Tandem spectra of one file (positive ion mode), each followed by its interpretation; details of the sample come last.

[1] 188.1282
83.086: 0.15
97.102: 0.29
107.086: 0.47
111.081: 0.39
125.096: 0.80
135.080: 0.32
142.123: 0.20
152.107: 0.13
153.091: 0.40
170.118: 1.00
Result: [M+H]+ of C9H17NO3; best candidate, uncertain: 9-amino-9-oxononanoic acid, NC(=O)CCCCCCCC(=O)O. Likely class: Fatty Acyls. Retention 2.6 min.
Peak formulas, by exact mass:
  170.118: C9H16NO2+ (H2O lost)
  153.091: C9H13O2+ (H2O + NH3 lost)
  152.107: C9H14NO+ (2 H2O lost)
  142.123: C8H16NO+ (CH2O2 lost)
  135.080: C9H11O+ (2 H2O + NH3 lost)
  125.096: C8H13O+ (CH5NO2 lost)
  111.081: C7H11O+ (C2H7NO2 lost)
  107.086: C8H11+ (CH7NO3 lost)
  97.102: C7H13+ (C2H5NO3 lost)
  83.086: C6H11+ (C3H7NO3 lost)
Structure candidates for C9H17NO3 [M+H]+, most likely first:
  9-amino-9-oxononanoic acid, NC(=O)CCCCCCCC(=O)O, p=0.50
  8-amino-7-oxononanoic acid, CC(N)C(=O)CCCCCC(=O)O, p=0.07
  8-amino-2-methyl-8-oxooctanoic acid, CC(CCCCCC(N)=O)C(=O)O, p=0.05
  not listed, p=0.38

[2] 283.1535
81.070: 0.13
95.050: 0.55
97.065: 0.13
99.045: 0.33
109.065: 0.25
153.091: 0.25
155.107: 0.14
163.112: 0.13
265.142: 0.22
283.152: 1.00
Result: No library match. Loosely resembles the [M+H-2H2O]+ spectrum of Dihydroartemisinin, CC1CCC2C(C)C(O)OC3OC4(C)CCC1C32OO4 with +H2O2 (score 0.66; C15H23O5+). Ranked ion formulas (unconfirmed): C15H23O5+, score 0.78. The first would be C15H22O5 as [M+H]+. Under C15H23O5+: fragment formulas: 163.112 C11H15O+, 155.107 C9H15O2+, 153.091 C9H13O2+, 109.065 C7H9O+, 99.045 C5H7O2+, 97.065 C6H9O+, 95.050 C6H7O+, 81.070 C6H9+. Retention 2.6 min.

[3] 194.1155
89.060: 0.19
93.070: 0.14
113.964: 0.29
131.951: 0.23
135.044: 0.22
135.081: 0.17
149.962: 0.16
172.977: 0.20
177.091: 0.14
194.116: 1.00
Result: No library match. No confident formula. By mass alone: 89.060 C4H9O2+. Commonly read as 89.060 (polyethylene glycol unit), though other structures fit. Retention 2.7 min.

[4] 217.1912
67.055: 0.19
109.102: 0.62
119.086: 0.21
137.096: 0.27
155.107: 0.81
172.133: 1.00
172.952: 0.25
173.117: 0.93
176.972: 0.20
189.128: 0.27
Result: Ion formula probably C11H25N2O2+. This ion alone may not settle the call. Much of the strong signal is not assigned to this ion. Retention 2.7 min.

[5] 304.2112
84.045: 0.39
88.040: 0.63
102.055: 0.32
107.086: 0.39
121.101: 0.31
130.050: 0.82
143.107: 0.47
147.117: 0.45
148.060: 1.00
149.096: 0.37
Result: Ion formula probably C15H30NO5+. This scan alone may not settle the call. Retention 2.7 min.
Peak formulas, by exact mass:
  149.096: C10H13O+ (C5H17NO4 lost)
  147.117: C11H15+ (C4H15NO5 lost)
  143.107: C8H15O2+ (C7H15NO3 lost)
  121.101: C9H13+ (C6H17NO5 lost)
  107.086: C8H11+ (C7H19NO5 lost)

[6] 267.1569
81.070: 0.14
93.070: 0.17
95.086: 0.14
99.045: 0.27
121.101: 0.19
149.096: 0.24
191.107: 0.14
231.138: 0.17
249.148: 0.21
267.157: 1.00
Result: C13H24NaO4+; most likely C13H24O4 as [M+Na]+. No structure assigned. This scan alone may not settle the call. Retention 2.7 min.
Peak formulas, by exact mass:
  267.157: C13H24NaO4+ (precursor)
  149.096: C10H13O+ (C3H11NaO3 lost)
  121.101: C9H13+ (C4H11NaO4 lost)
  99.045: C5H7O2+ (C8H17NaO2 lost)
  95.086: C7H11+ (C6H13NaO4 lost)
  93.070: C7H9+ (C6H15NaO4 lost)
  81.070: C6H9+ (C7H15NaO4 lost)

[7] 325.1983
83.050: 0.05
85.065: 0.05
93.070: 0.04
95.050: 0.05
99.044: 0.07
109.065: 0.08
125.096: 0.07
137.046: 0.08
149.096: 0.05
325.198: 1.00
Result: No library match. No confident formula. By mass alone: 137.046 C5H5N4O+, 125.096 C8H13O+, 109.065 C7H9O+, 99.044 C5H7O2+, 95.050 C6H7O+, 93.070 C7H9+, 85.065 C5H9O+, 83.050 C5H7O+. Retention 2.8 min.

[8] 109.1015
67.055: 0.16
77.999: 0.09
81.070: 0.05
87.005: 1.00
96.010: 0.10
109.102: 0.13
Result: Ion formula C8H13+; adduct and structure open. This scan alone may not settle the call. Much of the strong signal is not assigned to this ion. Retention 2.8 min.

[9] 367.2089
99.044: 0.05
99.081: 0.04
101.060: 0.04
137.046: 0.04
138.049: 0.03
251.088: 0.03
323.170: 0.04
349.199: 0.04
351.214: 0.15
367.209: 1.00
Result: Ion formula probably C18H32NaO6+. This scan alone may not settle the call. Retention 2.8 min.

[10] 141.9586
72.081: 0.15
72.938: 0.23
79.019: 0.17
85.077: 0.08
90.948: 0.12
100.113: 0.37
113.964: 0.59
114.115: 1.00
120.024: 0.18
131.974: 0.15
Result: Reads as iron adduct ion (FeC3H4NO2+). This scan alone may not settle the call. Retention 2.9 min.

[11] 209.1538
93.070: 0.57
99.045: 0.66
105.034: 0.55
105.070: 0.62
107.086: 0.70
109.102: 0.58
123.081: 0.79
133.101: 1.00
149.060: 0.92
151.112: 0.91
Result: C13H21O2+; most likely C13H20O2 as [M+H]+. No structure assigned. Retention 2.9 min.
Peak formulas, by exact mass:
  151.112: C10H15O+ (C3H6O lost)
  133.101: C10H13+ (C3H8O2 lost)
  123.081: C8H11O+ (C5H10O lost)
  109.102: C8H13+ (C5H8O2 lost)
  107.086: C8H11+ (C5H10O2 lost)
  105.070: C8H9+ (C5H12O2 lost)
  105.034: C7H5O+ (C6H16O lost)
  99.045: C5H7O2+ (C8H14 lost)
  93.070: C7H9+ (C6H12O2 lost)
Structure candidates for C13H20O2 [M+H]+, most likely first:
  CC(=O)C=CC12OC1(C)CCCC2(C)C, p=0.22
  3,5,5-trimethyl-4-(3-oxobutyl)cyclohex-2-en-1-one, CC(=O)CCC1C(C)=CC(=O)CC1(C)C, p=0.09
  not listed, p=0.69

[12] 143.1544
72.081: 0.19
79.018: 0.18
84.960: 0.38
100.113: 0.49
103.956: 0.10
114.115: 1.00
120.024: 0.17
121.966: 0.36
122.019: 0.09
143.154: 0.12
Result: C8H19N2+; most likely C8H18N2 as [M+H]+. No structure assigned. Retention 2.9 min.
Peak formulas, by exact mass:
  143.154: C8H19N2+ (precursor)
  100.113: C6H14N+ (C2H5N lost)
  72.081: C4H10N+ (C4H9N lost)

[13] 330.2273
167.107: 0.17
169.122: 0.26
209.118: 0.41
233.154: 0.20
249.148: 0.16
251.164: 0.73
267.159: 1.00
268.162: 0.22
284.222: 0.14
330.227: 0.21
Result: C17H32NO5+; most likely C17H28O5 as [M+NH4]+. No structure assigned. Retention 3.0 min.
Peak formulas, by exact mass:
  330.227: C17H32NO5+ (precursor)
  284.222: C16H30NO3+ (CH2O2 lost)
  267.159: C15H23O4+ (C2H9NO lost)
  251.164: C15H23O3+ (C2H9NO2 lost)
  233.154: C15H21O2+ (C2H11NO3 lost)
  169.122: C10H17O2+ (C7H15NO3 lost)
  167.107: C10H15O2+ (C7H17NO3 lost)
Structure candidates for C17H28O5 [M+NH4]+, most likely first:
  Arteether, CCOC1OC2OC3(C)CCC4C(C)CCC(C1C)C24OO3, p=0.23
  not listed, p=0.77

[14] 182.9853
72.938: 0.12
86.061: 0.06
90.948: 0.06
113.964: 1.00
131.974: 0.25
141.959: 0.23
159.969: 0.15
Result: Likely inorganic or metal-containing ion. Retention 3.0 min.

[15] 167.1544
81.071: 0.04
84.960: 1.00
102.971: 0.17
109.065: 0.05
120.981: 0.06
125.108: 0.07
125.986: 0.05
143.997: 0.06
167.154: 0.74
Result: Ion formula probably C10H19N2+. This spectrum alone may not be enough to confirm it. Much of the strong signal is not assigned to this ion. Retention 3.1 min.

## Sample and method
Source: Homo sapiens
Instrument: Q Exactive
Study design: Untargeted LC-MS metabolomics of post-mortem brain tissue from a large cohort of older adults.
Material: brain tissue
Title: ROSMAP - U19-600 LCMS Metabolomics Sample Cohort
